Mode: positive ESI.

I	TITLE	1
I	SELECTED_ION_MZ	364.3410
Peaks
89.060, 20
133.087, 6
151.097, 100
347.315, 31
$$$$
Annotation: Tentatively 2-[2-(2-tetradecoxyethoxy)ethoxy]ethanol, CCCCCCCCCCCCCCOCCOCCOCCO or a related isomer (C20H42O4, [M+NH4]+). (p = 0.59). Retention time: 2.6 min.
Structure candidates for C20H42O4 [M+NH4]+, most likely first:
- 2-[2-(2-tetradecoxyethoxy)ethoxy]ethanol, CCCCCCCCCCCCCCOCCOCCOCCO (59%)
- other (41%)
Annotated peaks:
- 151.097 C6H15O4+
- 347.315 C20H43O4+ (NH3 lost)

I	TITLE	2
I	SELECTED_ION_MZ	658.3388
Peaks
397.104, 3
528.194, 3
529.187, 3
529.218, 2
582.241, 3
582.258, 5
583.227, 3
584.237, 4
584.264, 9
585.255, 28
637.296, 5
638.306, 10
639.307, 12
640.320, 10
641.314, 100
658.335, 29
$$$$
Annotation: Precursor loses NH3 to 641.314. No confident formula. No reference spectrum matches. Retention time: 2.6 min.

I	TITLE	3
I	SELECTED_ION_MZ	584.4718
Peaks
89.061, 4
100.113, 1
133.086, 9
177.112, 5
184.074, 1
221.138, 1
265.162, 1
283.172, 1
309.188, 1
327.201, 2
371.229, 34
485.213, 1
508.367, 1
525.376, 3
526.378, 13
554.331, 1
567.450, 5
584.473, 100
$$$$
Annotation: Tentatively CCCCCCCCCCCCCCOCCOCCOCCOCCOCCOCCOCCOCCO or a related isomer (C30H62O9, [M+NH4]+). Likely class: Organooxygen compounds. (p = 0.51). Retention time: 2.3 min.
Structure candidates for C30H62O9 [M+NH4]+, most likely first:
- CCCCCCCCCCCCCCOCCOCCOCCOCCOCCOCCOCCOCCO (39%)
- CCCCCCCCCCCCC(C)OCCOCCOCCOCCOCCOCCOCCOCCO (in silico) (5%)
- other (56%)
Annotated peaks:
- 89.061 C4H9O2+
- 133.086 C6H13O3+
- 177.112 C8H17O4+
- 327.201 C14H31O8+
- 371.229 C16H35O9+
- 567.450 C30H63O9+ (NH3 lost)
- 584.473 C30H66NO9+ (precursor)

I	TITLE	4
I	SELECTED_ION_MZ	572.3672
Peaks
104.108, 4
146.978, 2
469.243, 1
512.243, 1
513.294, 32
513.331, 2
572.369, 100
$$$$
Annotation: Likely formula C28H56NO7P ([M+Na]+, ion C28H56NNaO7P+). Likely class: Glycerophospholipids. (p = 0.95). Retention time: 2.5 min.
Annotated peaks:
- 104.108 C5H14NO+
- 513.294 C25H47NaO7P+ (C3H9N lost)
- 513.331 C26H51NaO6P+ (C2H5NO lost)
- 572.369 C28H56NNaO7P+ (precursor)

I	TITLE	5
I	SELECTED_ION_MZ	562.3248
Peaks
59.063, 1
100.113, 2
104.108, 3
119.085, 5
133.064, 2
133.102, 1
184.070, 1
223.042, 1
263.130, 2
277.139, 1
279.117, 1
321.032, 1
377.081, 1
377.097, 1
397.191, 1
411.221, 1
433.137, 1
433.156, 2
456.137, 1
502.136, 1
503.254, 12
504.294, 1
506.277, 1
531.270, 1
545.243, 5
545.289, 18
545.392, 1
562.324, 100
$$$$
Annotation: Precursor loses C3H9N to 503.254. By mass alone: 133.102 C10H13+, 119.085 C9H11+, 104.108 C5H14NO+. No confident formula. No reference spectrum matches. Retention time: 2.5 min.

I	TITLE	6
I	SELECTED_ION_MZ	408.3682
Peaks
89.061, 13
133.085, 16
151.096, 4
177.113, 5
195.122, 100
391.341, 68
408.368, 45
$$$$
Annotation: Tentatively 2-[2-[2-(2-tetradecoxyethoxy)ethoxy]ethoxy]ethanol, CCCCCCCCCCCCCCOCCOCCOCCOCCO or a related isomer (C22H46O5, [M+NH4]+). (p = 0.51). Retention time: 2.6 min.
Structure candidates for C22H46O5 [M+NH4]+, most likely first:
- 2-[2-[2-(2-tetradecoxyethoxy)ethoxy]ethoxy]ethanol, CCCCCCCCCCCCCCOCCOCCOCCOCCO (51%)
- other (49%)
Annotated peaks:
- 195.122 C8H19O5+
- 391.341 C22H47O5+ (NH3 lost)
- 408.368 C22H50NO5+ (precursor)

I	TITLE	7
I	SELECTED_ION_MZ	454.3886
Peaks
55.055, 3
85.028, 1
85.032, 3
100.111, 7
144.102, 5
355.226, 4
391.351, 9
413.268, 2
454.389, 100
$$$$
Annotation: Best ion formula, uncertain: C27H52NO4+. The call may need more than this one scan. Retention time: 2.3 min.

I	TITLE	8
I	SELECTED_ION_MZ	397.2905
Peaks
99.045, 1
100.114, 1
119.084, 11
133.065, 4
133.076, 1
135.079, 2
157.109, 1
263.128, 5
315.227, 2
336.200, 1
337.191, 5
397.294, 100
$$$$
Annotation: Likely formula C21H42O5 ([M+Na]+, ion C21H42NaO5+). This ion alone may not settle the call. (p = 0.84). Retention time: 2.5 min.
Annotated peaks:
- 133.065 C9H9O+
- 135.079 C7H12NaO+
- 397.294 C21H42NaO5+ (precursor)

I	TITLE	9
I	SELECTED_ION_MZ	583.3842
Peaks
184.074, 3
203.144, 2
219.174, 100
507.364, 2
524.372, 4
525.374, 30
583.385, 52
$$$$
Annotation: Best ion formula, uncertain: C33H51N4O5+. (p = 0.57). Retention time: 2.4 min.
Structure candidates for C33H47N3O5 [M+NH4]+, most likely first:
- CC(C)(C)c1cc(Cn2c(=O)[nH]c(=O)n(Cc3cc(C(C)(C)C)c(O)c(C(C)(C)C)c3)c2=O)cc(C(C)(C)C)c1O (46%)
- other (54%)
Annotated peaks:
- 219.174 C15H23O+
- 583.385 C33H51N4O5+ (precursor)

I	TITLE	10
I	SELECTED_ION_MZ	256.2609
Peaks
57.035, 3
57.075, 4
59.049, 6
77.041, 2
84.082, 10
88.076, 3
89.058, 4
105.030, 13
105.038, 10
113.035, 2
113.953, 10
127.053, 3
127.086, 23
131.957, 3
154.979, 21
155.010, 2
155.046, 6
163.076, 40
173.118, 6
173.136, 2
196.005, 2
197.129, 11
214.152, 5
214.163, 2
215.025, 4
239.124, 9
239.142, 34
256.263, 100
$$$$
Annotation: No confident formula. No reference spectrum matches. Retention time: 2.5 min.

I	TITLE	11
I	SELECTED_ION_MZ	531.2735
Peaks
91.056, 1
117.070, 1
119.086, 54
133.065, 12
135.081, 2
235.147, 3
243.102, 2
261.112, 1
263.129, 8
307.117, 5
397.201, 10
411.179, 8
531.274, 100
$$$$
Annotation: Best ion formula, uncertain: C33H39O6+. This ion alone may not settle the call. (p = 0.56). Retention time: 2.6 min.
Annotated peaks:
- 119.086 C9H11+
- 133.065 C9H9O+
- 235.147 C18H19+
- 263.129 C15H19O4+
- 307.117 C16H19O6+
- 397.201 C24H29O5+
- 411.179 C24H27O6+
- 531.274 C33H39O6+ (precursor)

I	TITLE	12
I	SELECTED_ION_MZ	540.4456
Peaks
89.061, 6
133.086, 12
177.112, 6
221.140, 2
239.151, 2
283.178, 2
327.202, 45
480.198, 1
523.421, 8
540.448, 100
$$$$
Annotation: Likely formula C28H58O8 ([M+NH4]+, ion C28H62NO8+). (p = 0.87). Retention time: 2.3 min.
Structure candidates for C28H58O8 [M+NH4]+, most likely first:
- CCCCCCCCCCCCCCOCCOCCOCCOCCOCCOCCOCCO (26%)
- CCCCCCCCCCCCC(C)OCCOCCOCCOCCOCCOCCOCCO (in silico) (6%)
- other (68%)
Annotated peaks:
- 327.202 C14H31O8+
- 523.421 C28H59O8+ (NH3 lost)
- 540.448 C28H62NO8+ (precursor)

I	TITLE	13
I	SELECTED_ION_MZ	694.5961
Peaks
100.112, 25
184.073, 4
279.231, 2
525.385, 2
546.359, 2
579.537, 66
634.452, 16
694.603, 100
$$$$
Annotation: By mass alone: 100.112 C6H14N+. Candidate ion formulas, none certain: C42H80NO6+ (67% of fragment height). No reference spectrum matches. Retention time: 2.3 min.

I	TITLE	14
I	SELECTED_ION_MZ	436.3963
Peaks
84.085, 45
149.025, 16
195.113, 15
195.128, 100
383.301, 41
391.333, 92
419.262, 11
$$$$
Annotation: Best ion formula, uncertain: C24H54NO5+. A better scan would help confirm this. Retention time: 2.6 min.

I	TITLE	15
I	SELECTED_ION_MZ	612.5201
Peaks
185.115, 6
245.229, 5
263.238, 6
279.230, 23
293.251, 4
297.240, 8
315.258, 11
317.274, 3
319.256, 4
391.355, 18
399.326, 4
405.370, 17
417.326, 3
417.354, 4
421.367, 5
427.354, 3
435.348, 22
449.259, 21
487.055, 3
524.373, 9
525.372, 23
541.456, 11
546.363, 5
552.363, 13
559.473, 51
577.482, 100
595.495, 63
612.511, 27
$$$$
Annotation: Precursor loses NH3 to 595.495, H2O + NH3 to 577.482. No confident formula. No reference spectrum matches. Retention time: 2.4 min.

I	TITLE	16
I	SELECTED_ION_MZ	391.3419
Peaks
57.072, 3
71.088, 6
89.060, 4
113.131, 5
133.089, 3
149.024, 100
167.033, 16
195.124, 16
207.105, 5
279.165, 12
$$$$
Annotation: The ion is C22H47O5+. A better scan would help confirm this. Retention time: 2.6 min.

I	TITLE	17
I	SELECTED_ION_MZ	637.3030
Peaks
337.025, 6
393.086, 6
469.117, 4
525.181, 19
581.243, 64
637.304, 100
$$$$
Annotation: Best ion formula, uncertain: C33H51O8P2+. This ion alone may not settle the call. (p = 0.76). Retention time: 2.5 min.
Annotated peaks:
- 393.086 C15H23O8P2+
- 469.117 C21H27O8P2+
- 525.181 C25H35O8P2+
- 581.243 C29H43O8P2+ (C4H8 lost)
- 637.304 C33H51O8P2+ (precursor)

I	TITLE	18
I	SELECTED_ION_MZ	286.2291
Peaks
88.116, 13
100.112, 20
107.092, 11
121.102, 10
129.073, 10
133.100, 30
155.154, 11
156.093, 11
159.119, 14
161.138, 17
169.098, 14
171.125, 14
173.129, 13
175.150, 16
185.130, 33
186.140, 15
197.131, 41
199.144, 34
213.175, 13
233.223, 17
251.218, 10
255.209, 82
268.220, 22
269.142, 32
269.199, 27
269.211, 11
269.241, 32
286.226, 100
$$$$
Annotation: Precursor loses H2O to 268.220. By mass alone: 155.154 C9H19N2+, 121.102 C9H13+, 100.112 C6H14N+. No confident formula. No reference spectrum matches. Retention time: 2.6 min.

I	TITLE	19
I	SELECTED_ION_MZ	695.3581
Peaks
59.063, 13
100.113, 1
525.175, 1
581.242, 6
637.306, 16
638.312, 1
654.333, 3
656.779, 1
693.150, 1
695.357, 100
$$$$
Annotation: Best ion formula, uncertain: C35H57N2O8P2+. This ion alone may not settle the call. (p = 0.73). Retention time: 2.6 min.
Annotated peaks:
- 581.242 C29H43O8P2+
- 637.306 C33H51O8P2+ (C2H6N2 lost)
- 654.333 C33H54NO8P2+ (C2H3N lost)
- 695.357 C35H57N2O8P2+ (precursor)

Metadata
Species: Homo sapiens
Clinical group: scleroderma with PAH
Method: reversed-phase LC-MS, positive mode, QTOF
Treatment: peak exercise
Material: plasma
Title: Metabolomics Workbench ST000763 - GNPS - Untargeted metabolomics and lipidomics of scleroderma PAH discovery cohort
